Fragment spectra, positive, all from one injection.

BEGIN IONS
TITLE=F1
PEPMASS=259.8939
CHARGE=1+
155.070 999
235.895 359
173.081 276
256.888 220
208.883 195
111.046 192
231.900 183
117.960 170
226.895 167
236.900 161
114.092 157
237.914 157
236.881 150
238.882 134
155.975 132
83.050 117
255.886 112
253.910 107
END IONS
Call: Likely inorganic or metal-containing ion. Confidence 0.80. It comes off at 11.0 min.

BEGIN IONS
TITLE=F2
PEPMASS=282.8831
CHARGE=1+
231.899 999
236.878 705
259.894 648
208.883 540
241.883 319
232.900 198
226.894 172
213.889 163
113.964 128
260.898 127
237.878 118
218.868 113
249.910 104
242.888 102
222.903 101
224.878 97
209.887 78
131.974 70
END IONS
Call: Likely inorganic or metal-containing ion. Confidence 0.80. It comes off at 11.1 min.

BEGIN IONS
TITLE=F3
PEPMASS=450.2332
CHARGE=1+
155.070 999
433.206 765 C20H33O10+ (loss of NH3)
434.210 226
173.081 223 C8H13O4+
217.107 164 C10H17O5+
111.044 118 C6H7O2+
156.074 105
389.180 103 C18H29O9+ (loss of C2H7NO)
83.050 52 C5H7O+
129.055 37
435.212 35
127.075 30
261.133 25
199.096 25
218.110 24
390.184 24
174.084 24
END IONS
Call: Likely 1,4,7,14,17,20-hexaoxacyclohexacosane-8,13,21,26-tetrone, O=C1CCCCC(=O)OCCOCCOC(=O)CCCCC(=O)OCCOCCO1 (C20H32O10, [M+NH4]+). Class: Carboxylic acids and derivatives. Confidence 0.74. It comes off at 11.0 min.
Possible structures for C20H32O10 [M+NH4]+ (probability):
1,4,7,14,17,20-hexaoxacyclohexacosane-8,13,21,26-tetrone, O=C1CCCCC(=O)OCCOCCOC(=O)CCCCC(=O)OCCOCCO1 (0.74)
something else (0.26)

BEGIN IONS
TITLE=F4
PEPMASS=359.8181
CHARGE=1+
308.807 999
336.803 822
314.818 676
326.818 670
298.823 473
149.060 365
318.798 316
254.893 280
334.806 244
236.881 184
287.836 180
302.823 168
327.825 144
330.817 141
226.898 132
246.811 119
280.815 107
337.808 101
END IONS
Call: Likely inorganic or metal-containing ion. Confidence 0.80. It comes off at 11.2 min.

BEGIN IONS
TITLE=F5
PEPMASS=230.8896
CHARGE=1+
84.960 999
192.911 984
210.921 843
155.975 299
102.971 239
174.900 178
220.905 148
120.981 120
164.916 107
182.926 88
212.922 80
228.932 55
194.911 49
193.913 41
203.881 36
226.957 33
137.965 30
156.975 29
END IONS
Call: Likely inorganic or metal-containing ion. Confidence 0.80. It comes off at 11.0 min.

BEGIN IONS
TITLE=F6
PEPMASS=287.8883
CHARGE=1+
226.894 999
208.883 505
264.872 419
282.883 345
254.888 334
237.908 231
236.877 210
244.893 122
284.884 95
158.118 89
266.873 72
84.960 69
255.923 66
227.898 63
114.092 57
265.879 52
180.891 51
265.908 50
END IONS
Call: Likely inorganic or metal-containing ion. Confidence 0.80. It comes off at 11.0 min.

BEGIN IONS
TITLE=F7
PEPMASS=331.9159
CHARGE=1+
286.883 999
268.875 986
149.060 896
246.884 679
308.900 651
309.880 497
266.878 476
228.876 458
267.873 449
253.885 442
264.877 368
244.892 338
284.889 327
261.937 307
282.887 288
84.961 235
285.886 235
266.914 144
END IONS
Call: Likely inorganic or metal-containing ion. This scan alone may not settle the call. Confidence 0.78. It comes off at 11.1 min.

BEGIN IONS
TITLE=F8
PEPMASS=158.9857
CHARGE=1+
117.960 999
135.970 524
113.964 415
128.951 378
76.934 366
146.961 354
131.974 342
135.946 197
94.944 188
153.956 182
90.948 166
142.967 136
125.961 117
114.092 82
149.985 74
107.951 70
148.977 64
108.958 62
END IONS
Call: Likely inorganic or metal-containing ion. Confidence 0.80. It comes off at 11.0 min.

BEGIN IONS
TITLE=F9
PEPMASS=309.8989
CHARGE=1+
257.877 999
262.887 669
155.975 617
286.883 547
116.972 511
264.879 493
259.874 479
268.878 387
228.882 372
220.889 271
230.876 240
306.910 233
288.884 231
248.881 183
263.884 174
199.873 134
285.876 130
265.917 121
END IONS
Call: Likely inorganic or metal-containing ion. Confidence 0.80. It comes off at 11.0 min.

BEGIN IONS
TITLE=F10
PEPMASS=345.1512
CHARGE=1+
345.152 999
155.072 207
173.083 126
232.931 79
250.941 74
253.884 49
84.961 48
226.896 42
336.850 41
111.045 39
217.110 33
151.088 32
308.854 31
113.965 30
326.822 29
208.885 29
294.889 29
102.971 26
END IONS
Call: Tentative composition C14H26NaO8+. Another ion of the same compound would help confirm this. It comes off at 11.1 min.

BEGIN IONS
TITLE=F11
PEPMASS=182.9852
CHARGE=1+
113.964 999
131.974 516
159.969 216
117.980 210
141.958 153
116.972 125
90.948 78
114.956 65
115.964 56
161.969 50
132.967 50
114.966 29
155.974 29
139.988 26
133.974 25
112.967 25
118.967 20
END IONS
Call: Likely inorganic or metal-containing ion. Confidence 0.80. It comes off at 11.0 min.

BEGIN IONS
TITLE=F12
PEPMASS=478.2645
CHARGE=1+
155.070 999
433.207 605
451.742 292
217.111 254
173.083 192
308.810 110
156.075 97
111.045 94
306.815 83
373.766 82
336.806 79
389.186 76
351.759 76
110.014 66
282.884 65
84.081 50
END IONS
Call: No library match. Formula candidates: C22H40NO10+ (score 0.18, explains 60%). Losses from the precursor: C2H7N to 433.207. Small ions: 111.045 C6H7O2+. It comes off at 11.2 min.

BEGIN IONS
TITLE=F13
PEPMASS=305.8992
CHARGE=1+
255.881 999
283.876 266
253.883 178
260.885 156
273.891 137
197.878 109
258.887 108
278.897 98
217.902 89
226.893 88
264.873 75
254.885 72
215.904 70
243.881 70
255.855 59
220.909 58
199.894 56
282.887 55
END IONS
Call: Likely inorganic or metal-containing ion. Confidence 0.80. It comes off at 11.0 min.

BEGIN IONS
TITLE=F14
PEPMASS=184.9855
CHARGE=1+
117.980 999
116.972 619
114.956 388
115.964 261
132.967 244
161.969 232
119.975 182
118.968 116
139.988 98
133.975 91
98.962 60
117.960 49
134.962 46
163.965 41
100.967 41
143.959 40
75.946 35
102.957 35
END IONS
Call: Likely inorganic or metal-containing ion. Confidence 0.80. It comes off at 11.0 min.

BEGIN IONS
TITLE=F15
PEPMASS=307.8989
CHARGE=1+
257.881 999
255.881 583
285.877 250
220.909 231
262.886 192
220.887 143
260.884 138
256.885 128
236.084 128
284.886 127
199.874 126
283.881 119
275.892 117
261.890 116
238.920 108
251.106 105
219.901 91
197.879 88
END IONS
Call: Likely inorganic or metal-containing ion. Confidence 0.80. It comes off at 11.0 min.

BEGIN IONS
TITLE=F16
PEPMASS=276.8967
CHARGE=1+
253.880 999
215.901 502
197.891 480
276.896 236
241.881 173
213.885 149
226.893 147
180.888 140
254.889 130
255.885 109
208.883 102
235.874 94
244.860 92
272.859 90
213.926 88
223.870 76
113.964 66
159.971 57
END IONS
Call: Likely inorganic or metal-containing ion. Confidence 0.80. It comes off at 11.1 min.

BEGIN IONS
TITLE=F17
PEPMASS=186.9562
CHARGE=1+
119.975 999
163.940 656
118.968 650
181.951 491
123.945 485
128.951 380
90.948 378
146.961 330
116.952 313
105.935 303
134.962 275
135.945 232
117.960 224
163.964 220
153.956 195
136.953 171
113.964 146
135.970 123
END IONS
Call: Likely inorganic or metal-containing ion. Confidence 0.80. It comes off at 11.0 min.

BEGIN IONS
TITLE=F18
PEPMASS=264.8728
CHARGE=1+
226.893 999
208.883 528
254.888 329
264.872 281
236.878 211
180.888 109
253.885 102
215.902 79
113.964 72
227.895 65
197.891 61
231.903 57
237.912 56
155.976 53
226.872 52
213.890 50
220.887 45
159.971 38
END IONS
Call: Likely inorganic or metal-containing ion. Confidence 0.80. It comes off at 11.1 min.

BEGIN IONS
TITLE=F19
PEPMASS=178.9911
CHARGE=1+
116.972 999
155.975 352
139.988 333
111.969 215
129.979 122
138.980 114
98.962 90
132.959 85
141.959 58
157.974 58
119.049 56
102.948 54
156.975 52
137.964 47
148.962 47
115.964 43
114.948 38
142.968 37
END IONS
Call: Likely inorganic or metal-containing ion. Confidence 0.80. It comes off at 11.0 min.

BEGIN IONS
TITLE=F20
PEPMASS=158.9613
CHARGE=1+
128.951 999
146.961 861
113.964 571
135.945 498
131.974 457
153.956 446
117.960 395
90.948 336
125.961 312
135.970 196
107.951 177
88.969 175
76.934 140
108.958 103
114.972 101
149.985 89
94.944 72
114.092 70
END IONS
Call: Likely inorganic or metal-containing ion. Confidence 0.80. It comes off at 11.0 min.

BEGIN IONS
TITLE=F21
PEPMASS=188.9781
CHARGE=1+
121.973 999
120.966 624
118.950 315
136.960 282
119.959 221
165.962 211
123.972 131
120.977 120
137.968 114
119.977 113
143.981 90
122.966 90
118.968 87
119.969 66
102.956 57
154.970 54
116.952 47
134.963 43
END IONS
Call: Likely inorganic or metal-containing ion. Confidence 0.80. It comes off at 11.0 min.

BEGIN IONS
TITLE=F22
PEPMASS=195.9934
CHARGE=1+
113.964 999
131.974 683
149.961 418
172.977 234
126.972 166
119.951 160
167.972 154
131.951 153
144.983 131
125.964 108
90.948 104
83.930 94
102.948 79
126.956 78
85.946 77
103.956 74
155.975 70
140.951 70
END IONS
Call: Likely inorganic or metal-containing ion. Confidence 0.80. It comes off at 11.2 min.

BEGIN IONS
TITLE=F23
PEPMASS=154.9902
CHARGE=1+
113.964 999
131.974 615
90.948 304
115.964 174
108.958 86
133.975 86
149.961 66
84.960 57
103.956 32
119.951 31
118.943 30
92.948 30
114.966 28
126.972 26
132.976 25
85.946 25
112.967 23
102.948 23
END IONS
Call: Likely inorganic or metal-containing ion. Confidence 0.80. It comes off at 11.0 min.

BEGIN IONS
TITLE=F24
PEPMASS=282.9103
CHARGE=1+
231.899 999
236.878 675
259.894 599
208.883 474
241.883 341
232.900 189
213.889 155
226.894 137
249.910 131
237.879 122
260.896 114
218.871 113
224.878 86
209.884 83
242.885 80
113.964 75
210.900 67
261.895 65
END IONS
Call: Likely inorganic or metal-containing ion. Confidence 0.80. It comes off at 11.1 min.

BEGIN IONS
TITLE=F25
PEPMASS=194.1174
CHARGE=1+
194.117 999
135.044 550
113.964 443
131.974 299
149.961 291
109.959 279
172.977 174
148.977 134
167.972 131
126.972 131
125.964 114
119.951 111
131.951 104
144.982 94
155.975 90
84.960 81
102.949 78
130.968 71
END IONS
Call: Tentative composition C11H16NO2+. Much of the strong signal is not assigned to this ion. It comes off at 11.0 min.

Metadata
Organism: Homo sapiens
Mass spectrometer: Q Exactive
Preparation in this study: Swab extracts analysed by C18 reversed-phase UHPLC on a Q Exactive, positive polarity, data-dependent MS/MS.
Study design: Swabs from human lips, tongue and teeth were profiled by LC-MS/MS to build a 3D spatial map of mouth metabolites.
Method: C18 RP-UHPLC, Q Exactive, positive mode
Material: mouth swab
Title: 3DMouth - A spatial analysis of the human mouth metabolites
Keywords: Human, Swab, Mouth, Teeth
